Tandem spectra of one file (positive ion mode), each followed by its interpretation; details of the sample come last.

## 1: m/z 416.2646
197.1323: 22 = C15H17+; 211.1484: 24 = C16H19+; 215.1433: 23 = C15H19O+; 221.1333: 22 = C17H17+; 229.1589: 18; 239.1434: 49; 257.1539: 91; 271.1695: 100 = C18H23O2+; 285.1490: 29 = C18H21O3+; 289.1800: 89 = C18H25O3+; 317.1749: 48 = C19H25O4+ loss of C2H13NO3; 321.2064: 58 = C19H29O4+ loss of C2H9NO3; 335.1853: 18 = C19H27O5+ loss of C2H11NO2; 349.2014: 17 = C20H29O5+ loss of CH9NO2
Call: Likely formula C21H34O7 ([M+NH4]+, ion C21H38NO7+). Confidence 0.88. tR 9.7 min.

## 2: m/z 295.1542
105.0699: 23 = C8H9+; 143.0856: 29 = C11H11+; 157.1013: 31 = C12H13+; 161.0963: 36 = C11H13O+; 175.1118: 29 = C12H15O+; 185.0960: 52 = C13H13O+; 189.0910: 36 = C12H13O2+; 203.1068: 100 = C13H15O2+ loss of C3H8O3; 217.1222: 29 = C14H17O2+ loss of C2H6O3; 231.1017: 74 = C14H15O3+ loss of C2H8O2; 235.1324: 36 = C14H19O3+ loss of C2H4O2; 245.1170: 23 = C15H17O3+ loss of CH6O2; 245.1544: 24; 263.1276: 39 = C15H19O4+ loss of CH4O
Call: Likely formula C16H22O5 ([M+H]+, ion C16H23O5+). Confidence 0.90. tR 9.7 min.

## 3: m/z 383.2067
181.1011: 46 = C14H13+; 199.1118: 52 = C14H15O+; 213.1275: 38; 223.1122: 74; 227.1068: 45; 241.1225: 100; 259.1331: 41; 269.1173: 76 = C17H17O3+; 273.1487: 62 = C17H21O3+; 287.1282: 41 = C17H19O4+ loss of C3H12O3; 301.1436: 81 = C18H21O4+ loss of C2H10O3; 319.1542: 42 = C18H23O5+ loss of C2H8O2; 333.1699: 85 = C19H25O5+ loss of CH6O2; 351.1807: 59 = C19H27O6+ loss of CH4O
Call: Best ion formula, uncertain: C20H31O7+. Confidence 0.63. tR 9.8 min.

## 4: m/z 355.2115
171.1167: 30 = C13H15+; 181.1012: 22 = C14H13+; 195.1169: 30 = C15H15+; 199.1116: 34; 213.1273: 65; 217.1222: 22; 223.1119: 38 = C16H15O+; 231.1378: 38; 241.1224: 100 = C16H17O2+; 245.1535: 21 = C16H21O2+; 259.1330: 86 = C16H19O3+ loss of C3H12O3; 273.1486: 51 = C17H21O3+ loss of C2H10O3; 291.1592: 53 = C17H23O4+ loss of C2H8O2; 305.1753: 34 = C18H25O4+ loss of CH6O2
Call: Likely formula C19H30O6 ([M+H]+, ion C19H31O6+). Confidence 0.73. tR 10.2 min.

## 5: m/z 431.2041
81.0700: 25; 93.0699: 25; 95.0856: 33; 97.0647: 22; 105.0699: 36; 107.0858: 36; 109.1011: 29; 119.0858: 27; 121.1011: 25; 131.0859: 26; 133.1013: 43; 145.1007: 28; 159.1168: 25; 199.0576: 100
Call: Small ions: 159.1168 C12H15+, 133.1013 C10H13+, 131.0859 C10H11+, 121.1011 C9H13+, 119.0858 C9H11+, 109.1011 C8H13+, 107.0858 C8H11+, 105.0699 C8H9+, 97.0647 C6H9O+, 95.0856 C7H11+, 93.0699 C7H9+, 81.0700 C6H9+. Formula candidates: C22H32NaO7+ (91% of fragment height). tR 10.3 min.

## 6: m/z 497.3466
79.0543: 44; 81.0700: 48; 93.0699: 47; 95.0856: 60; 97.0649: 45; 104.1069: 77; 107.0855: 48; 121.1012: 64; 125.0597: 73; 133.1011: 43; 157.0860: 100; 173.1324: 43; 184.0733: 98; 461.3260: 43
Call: Neutral losses: 2 H2O to 461.3260. Small ions: 173.1324 C13H17+, 157.0860 C8H13O3+, 133.1011 C10H13+, 125.0597 C7H9O2+, 121.1012 C9H13+, 107.0855 C8H11+, 104.1069 C5H14NO+, 97.0649 C6H9O+, 95.0856 C7H11+, 93.0699 C7H9+, 81.0700 C6H9+, 79.0543 C6H7+. Often a marker: 104.1069 (choline); isomers are possible. tR 10.3 min.

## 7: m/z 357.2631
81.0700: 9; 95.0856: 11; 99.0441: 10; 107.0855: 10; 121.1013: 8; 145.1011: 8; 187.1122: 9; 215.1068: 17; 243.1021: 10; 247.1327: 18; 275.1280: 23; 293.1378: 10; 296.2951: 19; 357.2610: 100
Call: Small ions: 145.1011 C11H13+, 121.1013 C9H13+, 107.0855 C8H11+, 99.0441 C5H7O2+, 95.0856 C7H11+, 81.0700 C6H9+. tR 10.4 min.

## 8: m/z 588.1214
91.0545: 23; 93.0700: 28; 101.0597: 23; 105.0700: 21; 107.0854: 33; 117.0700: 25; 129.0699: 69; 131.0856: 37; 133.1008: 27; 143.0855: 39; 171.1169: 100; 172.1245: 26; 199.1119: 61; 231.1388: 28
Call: Small ions: 171.1169 C13H15+, 143.0855 C11H11+, 133.1008 C10H13+, 131.0856 C10H11+, 129.0699 C10H9+, 117.0700 C9H9+, 107.0854 C8H11+, 105.0700 C8H9+, 101.0597 C5H9O2+, 93.0700 C7H9+, 91.0545 C7H7+. Often a marker: 91.0545 (benzyl or tropylium); isomers are possible. tR 10.4 min.

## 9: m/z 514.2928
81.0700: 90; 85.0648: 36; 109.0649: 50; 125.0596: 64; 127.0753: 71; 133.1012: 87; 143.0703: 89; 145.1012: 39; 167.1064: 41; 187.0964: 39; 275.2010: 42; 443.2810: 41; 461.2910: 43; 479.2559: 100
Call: Neutral losses: H2O + NH3 to 479.2559. Formula candidates: C26H45NO7P+ (100% of fragment height). The first would be C26H44NO7P as [M+H]+. Assuming C26H45NO7P+: peaks explained: 479.2559 C26H40O6P+, 275.2010 C18H27O2+, 187.0964 C9H15O4+, 167.1064 C10H15O2+, 145.1012 C11H13+, 143.0703 C7H11O3+, 133.1012 C10H13+, 127.0753 C7H11O2+, 125.0596 C7H9O2+, 109.0649 C7H9O+, 85.0648 C5H9O+, 81.0700 C6H9+. tR 10.5 min.

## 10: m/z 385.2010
81.0701: 58 = C6H9+; 91.0542: 71 = C7H7+; 93.0699: 100 = C7H9+; 95.0856: 83 = C7H11+; 109.1012: 56 = C8H13+; 119.0858: 56 = C9H11+; 121.1017: 82 = C9H13+; 133.1016: 57 = C10H13+; 149.0961: 55 = C10H13O+; 207.1380: 62 = C13H19O2+; 208.1417: 80; 286.1892: 55; 353.1745: 66 = C22H25O4+ loss of CH4O; 385.1981: 80 = C23H29O5+ precursor
Call: Best ion formula, uncertain: C23H29O5+. Confidence 0.79. tR 10.6 min.

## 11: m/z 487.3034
81.0701: 4 = C6H9+; 95.0855: 4 = C7H11+; 107.0855: 4 = C8H11+; 109.1013: 4 = C8H13+; 121.1013: 4 = C9H13+; 124.1121: 10; 149.0962: 10 = C10H13O+; 233.1535: 5 = C15H21O2+; 234.1571: 5; 315.2805: 4; 415.2456: 12 = C23H36NaO5+ loss of C4H8O; 443.3132: 5 = C26H44NaO4+ loss of CO2; 469.3523: 8; 487.3042: 100 = C27H44NaO6+ precursor
Call: Best ion formula, uncertain: C27H44NaO6+. Confidence 0.50. tR 10.6 min.

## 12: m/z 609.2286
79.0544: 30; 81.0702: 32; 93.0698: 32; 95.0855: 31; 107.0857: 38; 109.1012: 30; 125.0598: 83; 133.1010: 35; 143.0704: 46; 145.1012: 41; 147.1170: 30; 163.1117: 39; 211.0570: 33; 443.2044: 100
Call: Small ions: 163.1117 C11H15O+, 147.1170 C11H15+, 145.1012 C11H13+, 143.0704 C7H11O3+, 133.1010 C10H13+, 125.0598 C7H9O2+, 109.1012 C8H13+, 107.0857 C8H11+, 95.0855 C7H11+, 93.0698 C7H9+, 81.0702 C6H9+, 79.0544 C6H7+. tR 10.8 min.

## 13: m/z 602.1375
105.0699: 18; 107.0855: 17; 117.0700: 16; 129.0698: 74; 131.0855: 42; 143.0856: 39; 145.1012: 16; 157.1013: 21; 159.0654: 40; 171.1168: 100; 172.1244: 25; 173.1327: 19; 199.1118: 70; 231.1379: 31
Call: Small ions: 173.1327 C13H17+, 171.1168 C13H15+, 159.0654 C7H11O4+, 157.1013 C12H13+, 145.1012 C11H13+, 143.0856 C11H11+, 131.0855 C10H11+, 129.0698 C10H9+, 117.0700 C9H9+, 107.0855 C8H11+, 105.0699 C8H9+. tR 10.8 min.

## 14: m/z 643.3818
95.0854: 13 = C7H11+; 104.1069: 21; 105.0699: 9 = C8H9+; 119.0854: 11 = C9H11+; 121.1012: 10 = C9H13+; 133.1014: 13 = C10H13+; 145.1013: 9 = C11H13+; 149.0965: 10 = C10H13O+; 177.0887: 68 = C9H14NaO2+; 275.1624: 25 = C15H24NaO3+; 401.2662: 100 = C23H38NaO4+; 581.3842: 9; 599.3907: 44 = C34H56NaO7+ loss of CO2; 643.3796: 97 = C35H56NaO9+ precursor
Call: Best ion formula, uncertain: C35H56NaO9+. Confidence 0.75. tR 10.8 min.

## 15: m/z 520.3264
93.0700: 45 = C7H9+; 95.0855: 44 = C7H11+; 105.0699: 52 = C8H9+; 107.0854: 65 = C8H11+; 119.0856: 49 = C9H11+; 133.1011: 61 = C10H13+; 145.1008: 47 = C11H13+; 159.0806: 47 = C11H11O+; 159.1169: 43 = C12H15+; 161.0598: 69 = C10H9O2+; 161.0959: 44 = C11H13O+; 275.0260: 45; 421.2367: 48 = C27H33O4+ loss of C2H13NO3; 453.2616: 100
Call: Best ion formula, uncertain: C29H46NO7+. Confidence 0.57. tR 10.9 min.

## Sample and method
Source given for the study: environmental samples
Acquired on: Q Exactive
Method: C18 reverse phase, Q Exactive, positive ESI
Extract: solid phase extraction (PPL), methanol
Material: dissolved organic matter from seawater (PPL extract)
Project: Lab ETNP 2017 and 2018
Keywords: DOM, marine metabolomes
